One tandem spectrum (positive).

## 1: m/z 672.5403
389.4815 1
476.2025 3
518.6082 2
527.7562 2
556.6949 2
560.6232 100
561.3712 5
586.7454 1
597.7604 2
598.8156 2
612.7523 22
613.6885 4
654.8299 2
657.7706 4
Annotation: Reads as inorganic or metal-containing ion. This scan alone may not settle the call. Estimated probability 0.76. tR 39.4 min.

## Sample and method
Organism or sample type: Homo sapiens
Instrument: LTQ Orbitrap Velos
Preparation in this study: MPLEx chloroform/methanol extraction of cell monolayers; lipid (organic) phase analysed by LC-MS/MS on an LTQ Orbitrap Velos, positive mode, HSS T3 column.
Treatment: mock infection
Material: primary human airway epithelial cells
Method: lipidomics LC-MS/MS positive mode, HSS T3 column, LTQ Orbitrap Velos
Time: 36 h
Title: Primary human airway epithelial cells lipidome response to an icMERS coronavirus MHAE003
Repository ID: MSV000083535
